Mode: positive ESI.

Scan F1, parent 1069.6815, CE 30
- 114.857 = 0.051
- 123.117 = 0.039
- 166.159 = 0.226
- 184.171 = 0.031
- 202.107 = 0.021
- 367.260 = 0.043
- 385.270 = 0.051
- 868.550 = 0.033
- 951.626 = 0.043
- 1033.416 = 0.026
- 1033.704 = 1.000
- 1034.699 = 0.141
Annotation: Losses from the precursor: HCl to 1033.704. Small ions: 166.159 C11H20N+. Retention time: 3.9 min.

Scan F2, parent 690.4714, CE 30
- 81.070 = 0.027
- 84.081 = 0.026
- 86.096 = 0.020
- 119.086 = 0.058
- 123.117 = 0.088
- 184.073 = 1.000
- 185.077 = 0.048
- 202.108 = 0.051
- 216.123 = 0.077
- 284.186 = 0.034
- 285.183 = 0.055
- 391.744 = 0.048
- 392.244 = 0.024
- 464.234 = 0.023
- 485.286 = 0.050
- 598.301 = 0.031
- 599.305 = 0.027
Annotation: Tentatively the lipid PC 28:2;O (C36H68NO9P, [M+H]+). This scan alone may not settle the call. Confidence 0.71. The spectrum may be mixed. Retention time: 3.9 min.
Peak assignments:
  119.086: C9H11+
  123.117: C9H15+
  184.073: C5H15NO4P+
  216.123: C10H18NO4+
  285.183: C12H30O5P+
  485.286: C22H46O9P+

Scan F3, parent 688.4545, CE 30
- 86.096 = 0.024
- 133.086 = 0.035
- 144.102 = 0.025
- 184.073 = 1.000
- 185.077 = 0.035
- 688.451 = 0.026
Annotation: Best ion formula, uncertain: C36H67NO9P+. Likely class: Glycerophospholipids. Confidence 0.79. Retention time: 3.9 min.
Peak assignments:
  184.073: C5H15NO4P+
  688.451: precursor

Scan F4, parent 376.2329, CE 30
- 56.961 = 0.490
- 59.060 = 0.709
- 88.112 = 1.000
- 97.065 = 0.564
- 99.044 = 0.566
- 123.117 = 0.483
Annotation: Best ion formula, uncertain: C18H34NO7+. This scan alone may not settle the call. Confidence 0.70. Retention time: 3.9 min.
Peak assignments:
  88.112: C5H14N+
  97.065: C6H9O+
  99.044: C5H7O2+
  123.117: C9H15+

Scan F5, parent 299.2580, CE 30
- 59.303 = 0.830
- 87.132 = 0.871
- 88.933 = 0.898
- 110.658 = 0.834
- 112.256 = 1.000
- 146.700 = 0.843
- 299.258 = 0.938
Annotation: Best ion formula, uncertain: C18H35O3+. This scan alone may not settle the call. Some main peaks are unassigned, so the spectrum may be mixed. Retention time: 3.9 min.

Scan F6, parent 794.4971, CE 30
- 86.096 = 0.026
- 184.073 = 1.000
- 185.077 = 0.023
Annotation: Likely the lipid PS 37:6 (C43H72NO10P, [M+H]+). Confidence 0.70. Retention time: 3.9 min.
Peak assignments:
  184.073: C5H15NO4P+

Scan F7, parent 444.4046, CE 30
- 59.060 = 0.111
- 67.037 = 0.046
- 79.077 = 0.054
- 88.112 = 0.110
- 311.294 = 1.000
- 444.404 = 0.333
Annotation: Best ion formula, uncertain: C26H54NO4+. Confidence 0.79. Retention time: 3.9 min.
Chance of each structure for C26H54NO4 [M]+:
  ethyl-bis(2-hydroxyethyl)-(2-octadecanoyloxyethyl)azanium, CCCCCCCCCCCCCCCCCC(=O)OCC[N+](CC)(CCO)CCO (0.06)
  CCCCCCCCCCCCCCCCCC(=O)OCC[N+](C)(C)CCOCCO (in silico) (0.04)
  other (0.90)
Peak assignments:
  88.112: C5H14N+
  311.294: C20H39O2+
  444.404: precursor

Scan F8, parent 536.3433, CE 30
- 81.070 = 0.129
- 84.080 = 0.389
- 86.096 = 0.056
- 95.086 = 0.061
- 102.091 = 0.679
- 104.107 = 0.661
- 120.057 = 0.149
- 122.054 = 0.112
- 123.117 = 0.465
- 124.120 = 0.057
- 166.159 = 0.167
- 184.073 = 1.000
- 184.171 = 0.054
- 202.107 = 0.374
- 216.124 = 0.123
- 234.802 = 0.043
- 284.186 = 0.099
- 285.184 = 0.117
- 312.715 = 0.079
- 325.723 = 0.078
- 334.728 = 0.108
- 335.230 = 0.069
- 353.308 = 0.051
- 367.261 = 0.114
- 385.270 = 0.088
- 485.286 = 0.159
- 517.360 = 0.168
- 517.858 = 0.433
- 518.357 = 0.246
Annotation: Small ions: 123.117 C9H15+, 104.107 C5H14NO+, 102.091 C5H12NO+, 95.086 C7H11+, 86.096 C5H12N+, 84.080 C5H10N+, 81.070 C6H9+. The spectrum may be mixed. Retention time: 3.9 min.

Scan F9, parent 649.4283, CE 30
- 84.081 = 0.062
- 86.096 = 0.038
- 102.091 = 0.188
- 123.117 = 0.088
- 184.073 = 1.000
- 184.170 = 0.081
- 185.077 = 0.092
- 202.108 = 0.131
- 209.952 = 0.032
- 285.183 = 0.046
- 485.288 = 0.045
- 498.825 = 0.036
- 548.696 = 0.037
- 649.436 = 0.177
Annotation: Small ions: 102.091 C5H12NO+, 84.081 C5H10N+. Retention time: 3.9 min.

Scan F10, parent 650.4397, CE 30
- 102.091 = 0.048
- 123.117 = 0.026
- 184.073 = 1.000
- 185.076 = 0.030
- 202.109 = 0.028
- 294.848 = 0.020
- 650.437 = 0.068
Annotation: Likely the lipid PC 25:1;O (C33H64NO9P, [M+H]+). Confidence 0.75. Retention time: 3.9 min.
Peak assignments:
  102.091: C5H12NO+
  184.073: C5H15NO4P+
  650.437: precursor

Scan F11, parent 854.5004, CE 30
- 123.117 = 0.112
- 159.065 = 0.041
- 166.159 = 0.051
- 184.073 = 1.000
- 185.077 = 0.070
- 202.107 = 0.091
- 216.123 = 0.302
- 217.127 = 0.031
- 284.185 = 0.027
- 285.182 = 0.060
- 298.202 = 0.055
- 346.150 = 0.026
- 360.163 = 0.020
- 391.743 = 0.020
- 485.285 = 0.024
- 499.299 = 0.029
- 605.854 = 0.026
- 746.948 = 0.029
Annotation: Small ions: 166.159 C11H20N+, 123.117 C9H15+. The spectrum may be mixed. Retention time: 3.9 min.

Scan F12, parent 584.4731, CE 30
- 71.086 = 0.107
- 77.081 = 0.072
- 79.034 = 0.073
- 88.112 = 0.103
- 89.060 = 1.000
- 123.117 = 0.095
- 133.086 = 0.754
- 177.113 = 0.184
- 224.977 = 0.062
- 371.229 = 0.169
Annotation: Tentatively CCCCCCCCCCCCCCOCCOCCOCCOCCOCCOCCOCCOCCO or a related isomer (C30H62O9, [M+NH4]+). Likely class: Organooxygen compounds. Confidence 0.59. Retention time: 3.9 min.
Chance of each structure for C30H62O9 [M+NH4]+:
  CCCCCCCCCCCCCCOCCOCCOCCOCCOCCOCCOCCOCCO (0.59)
  other (0.41)
Peak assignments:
  71.086: C5H11+
  89.060: C4H9O2+
  123.117: C9H15+
  133.086: C6H13O3+
  177.113: C8H17O4+

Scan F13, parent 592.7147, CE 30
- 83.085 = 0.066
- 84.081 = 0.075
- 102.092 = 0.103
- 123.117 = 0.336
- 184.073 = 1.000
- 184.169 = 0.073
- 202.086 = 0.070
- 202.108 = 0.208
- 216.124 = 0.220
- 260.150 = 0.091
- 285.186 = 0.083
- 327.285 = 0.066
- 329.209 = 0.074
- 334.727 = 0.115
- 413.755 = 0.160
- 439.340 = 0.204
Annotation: Small ions: 123.117 C9H15+, 102.092 C5H12NO+, 84.081 C5H10N+, 83.085 C6H11+. The spectrum may be mixed. Retention time: 3.9 min.

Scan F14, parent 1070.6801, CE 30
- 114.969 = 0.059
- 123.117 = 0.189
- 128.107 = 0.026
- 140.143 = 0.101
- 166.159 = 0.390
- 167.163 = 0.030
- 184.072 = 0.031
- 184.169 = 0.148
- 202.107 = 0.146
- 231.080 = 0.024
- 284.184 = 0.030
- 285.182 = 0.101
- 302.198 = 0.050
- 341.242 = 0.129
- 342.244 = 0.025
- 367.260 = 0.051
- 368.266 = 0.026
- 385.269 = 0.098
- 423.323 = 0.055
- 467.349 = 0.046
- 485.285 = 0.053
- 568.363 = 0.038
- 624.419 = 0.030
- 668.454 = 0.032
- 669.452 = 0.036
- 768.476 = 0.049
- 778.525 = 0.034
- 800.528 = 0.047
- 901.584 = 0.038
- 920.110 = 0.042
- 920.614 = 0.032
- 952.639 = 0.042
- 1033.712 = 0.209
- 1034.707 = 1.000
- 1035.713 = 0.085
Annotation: Small ions: 166.159 C11H20N+, 140.143 C9H18N+, 123.117 C9H15+. Retention time: 3.9 min.

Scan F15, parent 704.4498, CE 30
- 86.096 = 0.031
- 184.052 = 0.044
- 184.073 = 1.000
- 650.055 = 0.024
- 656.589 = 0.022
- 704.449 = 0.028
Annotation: Likely the lipid PS 30:2 (C36H66NO10P, [M+H]+). This scan alone may not settle the call. Confidence 0.78. Retention time: 3.9 min.
Peak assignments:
  184.073: C5H15NO4P+
  704.449: precursor

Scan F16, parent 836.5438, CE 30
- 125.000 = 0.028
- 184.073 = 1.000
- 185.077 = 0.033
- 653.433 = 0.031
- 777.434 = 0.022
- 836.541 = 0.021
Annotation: Ion C46H79NO10P+, likely [M+H]+ of C46H78NO10P; structure open. Likely class: Glycerophospholipids. Confidence 0.88. Retention time: 4.0 min.
Peak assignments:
  184.073: C5H15NO4P+
  836.541: precursor

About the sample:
MS platform: Thermo Orbitrap ID-X Tribrid
Method: positive mode lipidomics, C18
Run type: pooled QC
This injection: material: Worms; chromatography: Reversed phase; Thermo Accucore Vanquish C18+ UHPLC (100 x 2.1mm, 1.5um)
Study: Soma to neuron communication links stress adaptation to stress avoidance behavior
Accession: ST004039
